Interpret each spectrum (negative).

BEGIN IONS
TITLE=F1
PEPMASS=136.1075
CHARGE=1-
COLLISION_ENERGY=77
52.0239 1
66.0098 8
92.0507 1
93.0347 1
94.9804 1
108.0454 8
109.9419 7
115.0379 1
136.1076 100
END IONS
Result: Unknown. Retention 400 s.

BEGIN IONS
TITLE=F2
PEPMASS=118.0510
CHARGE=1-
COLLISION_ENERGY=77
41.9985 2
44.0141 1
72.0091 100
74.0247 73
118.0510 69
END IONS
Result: Main product ions: 74.0247 C2H4NO2-, 72.0091 C2H2NO2-. Likely threonine, CC(O)C(N)C(=O)O (C4H9NO3, [M-H]-). Class: Carboxylic acids and derivatives. Estimated probability 0.80. Retention 400 s.
Possible structures for C4H9NO3 [M-H]- (probability): 0.80 threonine, CC(O)C(N)C(=O)O; 0.08 2,3-dihydroxybutanamide, CC(O)C(O)C(N)=O; 0.12 other

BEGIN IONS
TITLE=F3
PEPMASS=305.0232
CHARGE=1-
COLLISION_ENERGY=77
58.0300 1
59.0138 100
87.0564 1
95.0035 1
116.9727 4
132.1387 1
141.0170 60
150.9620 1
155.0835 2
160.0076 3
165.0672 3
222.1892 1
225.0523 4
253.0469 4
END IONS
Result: Likely salt cluster ion: C8H12O8Na3-. This scan alone may not settle the call. Estimated probability 0.95. Retention 398 s.

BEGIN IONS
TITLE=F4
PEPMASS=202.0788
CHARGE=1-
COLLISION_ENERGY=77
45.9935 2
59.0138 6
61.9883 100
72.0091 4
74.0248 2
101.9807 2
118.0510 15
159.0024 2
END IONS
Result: No annotation. Retention 400 s.

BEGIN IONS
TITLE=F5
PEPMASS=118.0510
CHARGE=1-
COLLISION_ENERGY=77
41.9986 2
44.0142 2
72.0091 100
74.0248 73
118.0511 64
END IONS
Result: Likely threonine, CC(O)C(N)C(=O)O (C4H9NO3, [M-H]-). Class: Carboxylic acids and derivatives. Estimated probability 0.80. Retention 395 s.
Possible structures for C4H9NO3 [M-H]- (probability): 0.80 threonine, CC(O)C(N)C(=O)O; 0.08 2,3-dihydroxybutanamide, CC(O)C(O)C(N)=O; 0.12 other

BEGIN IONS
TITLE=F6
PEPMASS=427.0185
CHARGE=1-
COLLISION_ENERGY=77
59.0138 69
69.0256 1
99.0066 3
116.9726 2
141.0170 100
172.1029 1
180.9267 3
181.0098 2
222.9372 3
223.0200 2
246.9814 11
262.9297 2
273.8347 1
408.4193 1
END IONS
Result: Likely salt cluster ion: C10H16O11Na5-. Estimated probability 0.88. Retention 396 s.

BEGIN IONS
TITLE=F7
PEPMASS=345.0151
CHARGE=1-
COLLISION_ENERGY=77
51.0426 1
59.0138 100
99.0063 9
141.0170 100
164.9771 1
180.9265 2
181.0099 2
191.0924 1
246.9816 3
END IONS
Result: Likely salt cluster ion: C8H13O9Na4-. Estimated probability 0.91. Retention 400 s.

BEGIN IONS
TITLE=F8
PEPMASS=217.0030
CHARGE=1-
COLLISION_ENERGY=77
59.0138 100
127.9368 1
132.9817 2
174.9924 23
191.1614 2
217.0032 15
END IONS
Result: Losses from the precursor: C2H2O to 174.9924. Low-mass fragments fit 59.0138 C2H3O2-. Retention 400 s.

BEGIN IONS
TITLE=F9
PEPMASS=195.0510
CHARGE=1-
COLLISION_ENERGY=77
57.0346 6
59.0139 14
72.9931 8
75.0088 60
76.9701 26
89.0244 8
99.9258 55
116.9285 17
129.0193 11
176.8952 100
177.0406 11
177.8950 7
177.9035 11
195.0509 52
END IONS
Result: Likely Gluconic acid, O=C(O)C(O)C(O)C(O)C(O)CO or a close isomer (C6H12O7, [M-H]-). The spectrum may be mixed. Retention 400 s.

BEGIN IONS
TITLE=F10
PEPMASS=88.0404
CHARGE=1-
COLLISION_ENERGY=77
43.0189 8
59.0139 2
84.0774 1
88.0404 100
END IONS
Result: Likely formula C3H7NO2 ([M-H]-, ion C3H6NO2-). Estimated probability 0.79. Retention 397 s.
Possible structures for C3H7NO2 [M-H]- (probability): 0.11 beta-Alanine, NCCC(=O)O; 0.89 other

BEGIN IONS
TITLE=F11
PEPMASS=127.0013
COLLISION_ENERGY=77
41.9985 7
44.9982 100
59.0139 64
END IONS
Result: Likely salt cluster ion: C3H4O4Na-. Estimated probability 0.97. Retention 395 s.

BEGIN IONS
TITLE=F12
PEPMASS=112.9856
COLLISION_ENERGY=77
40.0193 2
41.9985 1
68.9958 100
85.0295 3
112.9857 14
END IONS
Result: Likely Trifluoroacetic acid, O=C(O)C(F)(F)F (C2HF3O2, [M-H]-). Class: Carboxylic acids and derivatives. Estimated probability 0.82. Retention 396 s.
Possible structures for C2HF3O2 [M-H]- (probability): 0.82 Trifluoroacetic acid, O=C(O)C(F)(F)F; 0.18 other

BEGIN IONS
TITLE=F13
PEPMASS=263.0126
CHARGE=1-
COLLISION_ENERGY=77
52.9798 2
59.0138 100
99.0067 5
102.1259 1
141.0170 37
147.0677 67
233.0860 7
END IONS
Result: Likely salt cluster ion: C6H10O7Na3-. Estimated probability 0.97. Retention 395 s.

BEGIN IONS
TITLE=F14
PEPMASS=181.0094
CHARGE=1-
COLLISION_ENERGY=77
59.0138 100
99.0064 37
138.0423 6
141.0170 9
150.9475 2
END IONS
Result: Likely salt cluster ion: C4H7O5Na2-. Estimated probability 0.97. Retention 396 s.

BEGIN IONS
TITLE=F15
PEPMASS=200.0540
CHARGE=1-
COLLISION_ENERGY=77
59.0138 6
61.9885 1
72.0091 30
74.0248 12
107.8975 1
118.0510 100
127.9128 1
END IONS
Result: Low-mass fragments fit 118.0510 C4H8NO3-, 74.0248 C2H4NO2-, 72.0091 C2H2NO2-, 59.0138 C2H3O2-. Retention 398 s.

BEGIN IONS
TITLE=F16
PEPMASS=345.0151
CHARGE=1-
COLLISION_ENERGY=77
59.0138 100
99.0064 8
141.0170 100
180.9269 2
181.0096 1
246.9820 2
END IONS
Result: Likely salt cluster ion: C8H13O9Na4-. Estimated probability 0.91. Retention 395 s.

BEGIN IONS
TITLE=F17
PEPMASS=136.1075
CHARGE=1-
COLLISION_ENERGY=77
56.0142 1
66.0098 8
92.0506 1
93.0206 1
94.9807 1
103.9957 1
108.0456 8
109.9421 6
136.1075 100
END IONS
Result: Not annotated. Retention 396 s.

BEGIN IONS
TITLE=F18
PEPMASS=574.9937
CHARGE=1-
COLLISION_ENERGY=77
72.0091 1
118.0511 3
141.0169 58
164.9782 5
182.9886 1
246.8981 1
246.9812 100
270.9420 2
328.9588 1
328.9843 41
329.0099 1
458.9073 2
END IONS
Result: Likely inorganic or metal-containing ion. Estimated probability 0.80. Retention 393 s.

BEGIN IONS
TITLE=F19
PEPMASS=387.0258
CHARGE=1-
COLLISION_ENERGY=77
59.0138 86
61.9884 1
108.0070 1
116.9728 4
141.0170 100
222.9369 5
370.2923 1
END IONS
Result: Likely salt cluster ion: C10H15O10Na4-. Estimated probability 0.85. Retention 399 s.

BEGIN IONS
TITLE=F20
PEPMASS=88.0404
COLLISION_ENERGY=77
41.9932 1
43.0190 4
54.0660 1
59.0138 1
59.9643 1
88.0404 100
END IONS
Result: Fragments: 59.0138 C2H3O2-, 43.0190 C2H3O-. Likely formula C3H7NO2 ([M-H]-, ion C3H6NO2-). Estimated probability 0.80. Retention 392 s.
Possible structures for C3H7NO2 [M-H]- (probability): 0.11 beta-Alanine, NCCC(=O)O; 0.89 other

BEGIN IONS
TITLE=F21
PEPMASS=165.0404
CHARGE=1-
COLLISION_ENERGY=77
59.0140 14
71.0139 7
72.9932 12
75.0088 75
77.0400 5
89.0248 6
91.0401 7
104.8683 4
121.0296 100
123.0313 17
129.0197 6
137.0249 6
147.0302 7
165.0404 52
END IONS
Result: Peaks explained: 75.0088 C2H3O3-, 72.9932 C2HO3-, 59.0140 C2H3O2-. Ion formula C5H9O6-; adduct and structure open. Retention 399 s.

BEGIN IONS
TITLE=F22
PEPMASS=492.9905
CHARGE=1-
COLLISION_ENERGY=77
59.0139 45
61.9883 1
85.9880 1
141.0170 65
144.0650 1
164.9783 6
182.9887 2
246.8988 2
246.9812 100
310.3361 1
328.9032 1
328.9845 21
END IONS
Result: Likely inorganic or metal-containing ion. Estimated probability 0.80. Retention 396 s.

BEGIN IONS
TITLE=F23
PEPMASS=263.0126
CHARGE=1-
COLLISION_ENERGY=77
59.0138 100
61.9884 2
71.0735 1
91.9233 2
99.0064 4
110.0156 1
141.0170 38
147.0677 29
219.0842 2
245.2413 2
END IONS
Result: Likely salt cluster ion: C6H10O7Na3-. Estimated probability 0.97. Retention 400 s.

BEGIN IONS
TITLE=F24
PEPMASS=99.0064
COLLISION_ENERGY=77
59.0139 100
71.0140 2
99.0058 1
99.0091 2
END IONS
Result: Likely formula C4H4O3 ([M-H]-, ion C4H3O3-). Estimated probability 0.84. Retention 397 s.

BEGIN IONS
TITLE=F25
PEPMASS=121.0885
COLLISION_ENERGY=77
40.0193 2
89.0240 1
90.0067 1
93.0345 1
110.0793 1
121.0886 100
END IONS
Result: Unknown. Retention 393 s.

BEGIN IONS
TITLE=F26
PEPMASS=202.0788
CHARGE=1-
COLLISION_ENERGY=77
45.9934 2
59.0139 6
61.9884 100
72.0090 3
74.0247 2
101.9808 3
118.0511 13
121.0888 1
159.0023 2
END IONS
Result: Not annotated. Retention 395 s.

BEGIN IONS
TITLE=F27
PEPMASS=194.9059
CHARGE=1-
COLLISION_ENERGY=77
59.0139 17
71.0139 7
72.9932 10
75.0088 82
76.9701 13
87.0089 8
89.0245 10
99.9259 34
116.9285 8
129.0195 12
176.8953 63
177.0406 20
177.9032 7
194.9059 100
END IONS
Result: Likely inorganic or metal-containing ion. This scan alone may not settle the call. Estimated probability 0.78. The spectrum may be mixed. Retention 397 s.

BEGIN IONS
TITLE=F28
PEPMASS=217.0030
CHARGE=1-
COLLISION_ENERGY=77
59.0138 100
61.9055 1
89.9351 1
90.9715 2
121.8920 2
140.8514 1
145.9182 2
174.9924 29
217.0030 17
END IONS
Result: Tentative formulas, best first: C4H11O6P2-, score 0.12. Losses from the precursor: C2H2O to 174.9924. Low-mass fragments fit 59.0138 C2H3O2-. Retention 395 s.

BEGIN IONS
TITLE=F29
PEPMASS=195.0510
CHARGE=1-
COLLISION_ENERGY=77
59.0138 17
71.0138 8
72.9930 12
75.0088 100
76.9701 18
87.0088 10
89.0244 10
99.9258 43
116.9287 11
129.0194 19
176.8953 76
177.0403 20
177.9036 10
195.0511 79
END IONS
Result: Likely Gluconic acid, O=C(O)C(O)C(O)C(O)C(O)CO or a close isomer (C6H12O7, [M-H]-). Class: Organooxygen compounds. Estimated probability 0.88. Retention 395 s.
Possible structures for C6H12O7 [M-H]- (probability): 0.88 Gluconic acid, O=C(O)C(O)C(O)C(O)C(O)CO; 0.12 other

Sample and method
Organism: Mus musculus
Acquired on: Thermo orbitrap exploris 240
Material: differentiated brown adipocytes
Treatment: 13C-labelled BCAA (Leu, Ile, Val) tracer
Time: 2 h
Genotype: control (empty vector)
This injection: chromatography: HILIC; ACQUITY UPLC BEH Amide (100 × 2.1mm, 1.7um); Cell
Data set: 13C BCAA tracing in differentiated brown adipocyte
